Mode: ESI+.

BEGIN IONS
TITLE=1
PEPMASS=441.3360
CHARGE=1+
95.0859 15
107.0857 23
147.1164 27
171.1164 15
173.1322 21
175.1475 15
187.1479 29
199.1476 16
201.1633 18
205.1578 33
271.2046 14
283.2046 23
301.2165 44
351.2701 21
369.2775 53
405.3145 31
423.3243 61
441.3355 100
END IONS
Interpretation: Ion formula C29H45O3+; adduct and structure open. (p = 0.99). It comes off at 5.1 min.
Peak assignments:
95.0859 C7H11+
107.0857 C8H11+
147.1164 C11H15+
171.1164 C13H15+
173.1322 C13H17+
175.1475 C13H19+
187.1479 C14H19+
199.1476 C15H19+
201.1633 C15H21+
205.1578 C14H21O+
271.2046 C19H27O+ (C10H18O2 lost)
301.2165 C20H29O2+ (C9H16O lost)
405.3145 C29H41O+ (2 H2O lost)
441.3355 precursor

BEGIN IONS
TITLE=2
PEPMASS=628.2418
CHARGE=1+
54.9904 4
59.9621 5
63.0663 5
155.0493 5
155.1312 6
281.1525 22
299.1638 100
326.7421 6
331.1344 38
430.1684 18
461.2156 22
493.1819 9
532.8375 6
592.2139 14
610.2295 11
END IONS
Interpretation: Tentative composition C23H43NNaO17+. Another ion of the same compound would help confirm this. (p = 0.72). It comes off at 3.5 min.
Peak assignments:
155.0493 C11H7O+
299.1638 C19H23O3+
430.1684 C17H29NNaO10+ (C6H14O7 lost)

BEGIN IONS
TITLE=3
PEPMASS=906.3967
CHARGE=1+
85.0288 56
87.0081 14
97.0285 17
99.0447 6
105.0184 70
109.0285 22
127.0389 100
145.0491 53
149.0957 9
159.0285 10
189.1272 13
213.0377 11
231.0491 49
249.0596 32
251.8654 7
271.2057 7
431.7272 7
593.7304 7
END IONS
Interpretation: Tentative composition C41H64NO21+. (p = 0.60). It comes off at 5.0 min.
Peak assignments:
85.0288 C4H5O2+
87.0081 C3H3O3+
97.0285 C5H5O2+
99.0447 C5H7O2+
105.0184 C3H5O4+
109.0285 C6H5O2+
127.0389 C6H7O3+
145.0491 C6H9O4+
149.0957 C10H13O+
159.0285 C6H7O5+
189.1272 C13H17O+
231.0491 C9H11O7+
249.0596 C9H13O8+
271.2057 C19H27O+

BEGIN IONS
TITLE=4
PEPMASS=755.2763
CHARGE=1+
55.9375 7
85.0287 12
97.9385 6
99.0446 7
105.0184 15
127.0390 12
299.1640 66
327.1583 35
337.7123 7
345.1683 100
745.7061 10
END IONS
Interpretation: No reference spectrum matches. Ranked ion formulas (unconfirmed): C36H43N4O14+ 0.08. Low-mass fragments fit 127.0390 C6H7O3+, 105.0184 C3H5O4+, 85.0287 C4H5O2+. It comes off at 5.7 min.

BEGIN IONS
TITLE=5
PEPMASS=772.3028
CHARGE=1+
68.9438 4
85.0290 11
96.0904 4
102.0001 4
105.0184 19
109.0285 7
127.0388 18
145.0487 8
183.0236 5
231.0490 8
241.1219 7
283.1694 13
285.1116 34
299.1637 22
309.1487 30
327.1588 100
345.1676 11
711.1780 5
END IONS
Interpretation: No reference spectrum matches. No formula scored well. Low-mass fragments fit 127.0388 C6H7O3+, 109.0285 C6H5O2+, 105.0184 C3H5O4+. It comes off at 5.7 min.

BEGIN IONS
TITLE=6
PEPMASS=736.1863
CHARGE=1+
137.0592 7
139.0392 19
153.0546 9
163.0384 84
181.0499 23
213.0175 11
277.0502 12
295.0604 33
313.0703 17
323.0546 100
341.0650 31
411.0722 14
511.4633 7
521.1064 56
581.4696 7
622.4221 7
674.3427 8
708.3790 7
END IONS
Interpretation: [M+NH4]+ of C36H30O16; probably Salvianolic acid B, O=C(C=Cc1ccc(O)c2c1C(C(=O)OC(Cc1ccc(O)c(O)c1)C(=O)O)C(c1ccc(O)c(O)c1)O2)OC(Cc1ccc(O)c(O)c1)C(=O)O or a near isomer. Likely class: 2-arylbenzofuran flavonoids. (p = 0.71). It comes off at 4.9 min.
Structure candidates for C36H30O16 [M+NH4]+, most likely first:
Salvianolic acid B, O=C(C=Cc1ccc(O)c2c1C(C(=O)OC(Cc1ccc(O)c(O)c1)C(=O)O)C(c1ccc(O)c(O)c1)O2)OC(Cc1ccc(O)c(O)c1)C(=O)O (0.44)
O=C(C=Cc1cc(O)c2c(c1)C(C(=O)OC(Cc1ccc(O)c(O)c1)C(=O)O)C(c1ccc(O)c(O)c1)O2)OC(Cc1ccc(O)c(O)c1)C(=O)O (0.04)
Salvianolic acid E, O=C(C=Cc1ccc(O)c(O)c1C(=Cc1ccc(O)c(O)c1)C(=O)OC(Cc1ccc(O)c(O)c1)C(=O)O)OC(Cc1ccc(O)c(O)c1)C(=O)O (0.03)
Rabdosiin, O=C(OC(Cc1ccc(O)c(O)c1)C(=O)O)C1=Cc2cc(O)c(O)cc2C(c2ccc(O)c(O)c2)C1C(=O)OC(Cc1ccc(O)c(O)c1)C(=O)O (0.03)
something else (0.46)
Peak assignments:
137.0592 C8H9O2+
139.0392 C7H7O3+
153.0546 C8H9O3+
163.0384 C9H7O3+
181.0499 C9H9O4+
277.0502 C17H9O4+
295.0604 C17H11O5+
313.0703 C17H13O6+
323.0546 C18H11O6+
341.0650 C18H13O7+
411.0722 C21H15O9+
521.1064 C27H21O11+

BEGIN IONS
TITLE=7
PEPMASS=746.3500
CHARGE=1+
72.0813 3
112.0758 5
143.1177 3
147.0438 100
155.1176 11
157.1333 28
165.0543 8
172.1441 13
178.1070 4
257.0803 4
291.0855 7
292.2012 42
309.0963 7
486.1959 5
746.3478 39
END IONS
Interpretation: Tentative composition C37H52N3O13+. (p = 0.58). It comes off at 1.9 min.
Peak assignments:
112.0758 C6H10NO+
147.0438 C9H7O2+
155.1176 C8H15N2O+
157.1333 C8H17N2O+
165.0543 C9H9O3+
172.1441 C8H18N3O+
291.0855 C15H15O6+
292.2012 C16H26N3O2+
309.0963 C15H17O7+
486.1959 C22H32NO11+
746.3478 precursor

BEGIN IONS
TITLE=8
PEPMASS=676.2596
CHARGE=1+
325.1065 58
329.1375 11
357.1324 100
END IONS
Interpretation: C33H42NO14+; most likely C33H38O14 as [M+NH4]+. No structure assigned. Another ion of the same compound would help confirm this. (p = 0.88). It comes off at 5.2 min.
Peak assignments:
325.1065 C19H17O5+
329.1375 C19H21O5+
357.1324 C20H21O6+

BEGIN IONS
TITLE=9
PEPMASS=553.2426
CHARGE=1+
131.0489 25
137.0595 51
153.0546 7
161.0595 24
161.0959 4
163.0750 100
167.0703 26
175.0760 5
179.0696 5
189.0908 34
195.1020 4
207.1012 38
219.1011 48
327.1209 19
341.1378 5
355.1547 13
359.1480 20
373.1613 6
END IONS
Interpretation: C31H37O9+; most likely C31H36O9 as [M+H]+. No structure assigned. (p = 0.79). It comes off at 4.9 min.
Peak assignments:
131.0489 C9H7O+
137.0595 C8H9O2+
153.0546 C8H9O3+
161.0595 C10H9O2+
161.0959 C11H13O+
163.0750 C10H11O2+
167.0703 C9H11O3+
175.0760 C11H11O2+
179.0696 C10H11O3+
189.0908 C12H13O2+
195.1020 C11H15O3+
207.1012 C12H15O3+
219.1011 C13H15O3+
341.1378 C20H21O5+
355.1547 C21H23O5+ (C10H14O4 lost)
359.1480 C20H23O6+ (C11H14O3 lost)

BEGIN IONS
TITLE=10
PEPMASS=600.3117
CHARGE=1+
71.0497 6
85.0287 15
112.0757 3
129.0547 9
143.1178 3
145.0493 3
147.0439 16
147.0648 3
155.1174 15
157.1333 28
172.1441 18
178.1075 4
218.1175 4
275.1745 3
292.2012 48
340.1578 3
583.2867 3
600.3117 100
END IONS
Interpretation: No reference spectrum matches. Ranked ion formulas (unconfirmed): C28H46N3O11+ 0.68. Under C28H46N3O11+: fragments: 583.2867 C28H43N2O11+, 292.2012 C16H26N3O2+, 275.1745 C16H23N2O2+, 218.1175 C13H16NO2+, 178.1075 C7H16NO4+, 172.1441 C8H18N3O+, 157.1333 C8H17N2O+, 155.1174 C8H15N2O+, 147.0648 C6H11O4+, 147.0439 C9H7O2+, 145.0493 C6H9O4+, 143.1178 C7H15N2O+, 129.0547 C6H9O3+, 112.0757 C6H10NO+, 85.0287 C4H5O2+, 71.0497 C4H7O+. It comes off at 1.9 min.

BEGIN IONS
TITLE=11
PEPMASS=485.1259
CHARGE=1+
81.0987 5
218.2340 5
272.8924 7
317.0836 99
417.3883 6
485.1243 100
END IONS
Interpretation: Tentative composition C19H26NaO13+. (p = 0.89). It comes off at 3.3 min.
Structure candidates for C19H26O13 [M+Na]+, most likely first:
COc1cc(C(=O)OC2OC(CO)C(O)C(O)C2OC2OCC(O)(CO)C2O)ccc1O (0.08)
COc1cc(C(=O)OC2OC(COC3OCC(O)(CO)C3O)C(O)C(O)C2O)ccc1O (0.04)
something else (0.88)
Peak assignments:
317.0836 C11H18NaO9+ (C8H8O4 lost)
485.1243 precursor

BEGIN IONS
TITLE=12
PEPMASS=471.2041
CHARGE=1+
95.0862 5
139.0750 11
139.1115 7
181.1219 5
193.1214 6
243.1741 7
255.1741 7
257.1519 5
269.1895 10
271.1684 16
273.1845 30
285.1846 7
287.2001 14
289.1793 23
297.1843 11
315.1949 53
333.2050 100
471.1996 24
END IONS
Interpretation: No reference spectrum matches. Ranked ion formulas (unconfirmed): C23H35O8S+ 0.37; C26H32ClN2O4+ 0.20. Low-mass fragments fit 139.1115 C9H15O+. It comes off at 4.9 min.

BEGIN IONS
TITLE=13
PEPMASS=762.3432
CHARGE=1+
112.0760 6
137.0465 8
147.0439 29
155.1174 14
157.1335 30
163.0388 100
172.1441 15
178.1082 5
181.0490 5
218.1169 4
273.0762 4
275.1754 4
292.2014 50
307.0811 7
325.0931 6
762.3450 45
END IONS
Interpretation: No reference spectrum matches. No formula scored well. Low-mass fragments fit 172.1441 C8H18N3O+, 157.1335 C8H17N2O+, 155.1174 C8H15N2O+, 112.0760 C6H10NO+. It comes off at 1.9 min.

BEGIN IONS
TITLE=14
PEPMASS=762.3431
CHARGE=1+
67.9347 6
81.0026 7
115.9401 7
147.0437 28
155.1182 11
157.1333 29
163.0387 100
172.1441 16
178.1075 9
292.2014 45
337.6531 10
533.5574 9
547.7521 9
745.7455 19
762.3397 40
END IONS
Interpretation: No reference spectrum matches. No formula scored well. Low-mass fragments fit 172.1441 C8H18N3O+, 157.1333 C8H17N2O+, 155.1182 C8H15N2O+. It comes off at 3.3 min.

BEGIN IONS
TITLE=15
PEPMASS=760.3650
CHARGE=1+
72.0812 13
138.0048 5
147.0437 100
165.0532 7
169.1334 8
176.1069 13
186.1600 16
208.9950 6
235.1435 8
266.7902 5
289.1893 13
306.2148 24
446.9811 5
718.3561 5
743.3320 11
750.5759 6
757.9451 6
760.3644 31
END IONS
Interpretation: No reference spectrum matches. No formula scored well. Low-mass fragments fit 169.1334 C9H17N2O+, 72.0812 C4H10N+. It comes off at 3.3 min.

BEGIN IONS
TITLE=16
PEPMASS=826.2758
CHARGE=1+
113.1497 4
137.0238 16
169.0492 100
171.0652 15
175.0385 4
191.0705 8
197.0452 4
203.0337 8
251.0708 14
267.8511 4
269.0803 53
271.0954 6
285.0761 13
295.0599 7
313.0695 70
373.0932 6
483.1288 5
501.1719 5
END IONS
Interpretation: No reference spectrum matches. No formula scored well. Low-mass fragments fit 171.0652 C8H11O4+, 169.0492 C8H9O4+. It comes off at 4.6 min.

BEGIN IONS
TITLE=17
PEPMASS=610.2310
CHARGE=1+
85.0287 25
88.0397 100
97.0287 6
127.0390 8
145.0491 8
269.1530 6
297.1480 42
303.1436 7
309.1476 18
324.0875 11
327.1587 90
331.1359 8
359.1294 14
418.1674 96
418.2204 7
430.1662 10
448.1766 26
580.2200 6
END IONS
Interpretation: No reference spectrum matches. Ranked ion formulas (unconfirmed): C29H40NO11S+ 0.14. Low-mass fragments fit 127.0390 C6H7O3+, 97.0287 C5H5O2+, 88.0397 C3H6NO2+, 85.0287 C4H5O2+. It comes off at 4.4 min.

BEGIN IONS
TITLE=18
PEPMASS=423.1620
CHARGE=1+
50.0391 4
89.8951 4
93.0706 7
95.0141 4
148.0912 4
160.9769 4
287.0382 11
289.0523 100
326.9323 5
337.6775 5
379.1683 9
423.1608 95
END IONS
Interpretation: Tentative composition C19H28NaO9+. May be an in-source fragment. (p = 0.66). It comes off at 5.8 min.
Peak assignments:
93.0706 C7H9+
287.0382 C9H12NaO9+ (C10H16 lost)
289.0523 C9H14NaO9+ (C10H14 lost)
423.1608 precursor

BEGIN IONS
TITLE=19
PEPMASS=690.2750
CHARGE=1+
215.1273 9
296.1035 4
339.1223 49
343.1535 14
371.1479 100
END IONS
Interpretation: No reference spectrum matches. Ranked ion formulas (unconfirmed): C34H44NO14+ 0.58. Under C34H44NO14+: main product ions: 371.1479 C21H23O6+, 343.1535 C20H23O5+, 339.1223 C20H19O5+, 215.1273 C11H19O4+. It comes off at 5.8 min.

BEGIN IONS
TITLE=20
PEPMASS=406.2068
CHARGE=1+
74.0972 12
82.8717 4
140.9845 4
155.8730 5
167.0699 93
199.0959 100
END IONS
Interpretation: Tentative composition C18H32NO9+. (p = 0.81). It comes off at 2.0 min.
Peak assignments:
74.0972 C4H12N+
167.0699 C9H11O3+
199.0959 C10H15O4+

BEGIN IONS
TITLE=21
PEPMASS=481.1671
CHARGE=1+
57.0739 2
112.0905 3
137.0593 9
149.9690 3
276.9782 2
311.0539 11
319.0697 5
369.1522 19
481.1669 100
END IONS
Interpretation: Tentative composition C21H30NaO11+. Another ion of the same compound would help confirm this. (p = 0.66). It comes off at 4.2 min.
Peak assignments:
137.0593 C8H9O2+
369.1522 C16H26NaO8+ (C5H4O3 lost)
481.1669 precursor

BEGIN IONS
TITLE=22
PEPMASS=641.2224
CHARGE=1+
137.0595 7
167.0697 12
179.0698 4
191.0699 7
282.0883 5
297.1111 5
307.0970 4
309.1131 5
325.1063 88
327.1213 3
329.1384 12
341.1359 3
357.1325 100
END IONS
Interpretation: Tentative composition C33H37O13+. (p = 0.51). It comes off at 5.2 min.
Peak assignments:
137.0595 C8H9O2+
167.0697 C9H11O3+
191.0699 C11H11O3+
297.1111 C18H17O4+
325.1063 C19H17O5+
329.1384 C19H21O5+
357.1325 C20H21O6+

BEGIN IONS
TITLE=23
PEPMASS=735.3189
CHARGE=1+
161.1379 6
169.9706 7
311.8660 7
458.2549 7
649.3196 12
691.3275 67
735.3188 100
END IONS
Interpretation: Ion formula C35H52NaO15+; adduct and structure open. It comes off at 5.5 min.

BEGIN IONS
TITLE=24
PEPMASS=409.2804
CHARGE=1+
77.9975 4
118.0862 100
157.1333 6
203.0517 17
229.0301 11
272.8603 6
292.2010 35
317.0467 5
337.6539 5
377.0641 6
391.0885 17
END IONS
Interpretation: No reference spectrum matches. No formula scored well. Low-mass fragments fit 157.1333 C8H17N2O+, 118.0862 C5H12NO2+. It comes off at 1.9 min.

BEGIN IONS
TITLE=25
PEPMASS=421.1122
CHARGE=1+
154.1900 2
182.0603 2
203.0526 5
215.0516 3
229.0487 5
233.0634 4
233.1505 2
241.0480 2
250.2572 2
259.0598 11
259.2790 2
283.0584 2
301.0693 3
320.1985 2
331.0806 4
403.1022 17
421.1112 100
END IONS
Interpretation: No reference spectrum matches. Ranked ion formulas (unconfirmed): C19H16F3N4O4+ 0.24. Mass differences fit H2O to 403.1022, C6H10O5 to 259.0598, C6H12O6 to 241.0480. It comes off at 1.9 min.

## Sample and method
Organism or sample type: Plectranthus barbatus
MS platform: Orbitrap Fusion
Setting: botanical garden, adult live plants
Material: stem
Title: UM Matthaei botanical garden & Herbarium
Keywords: Plant peptides
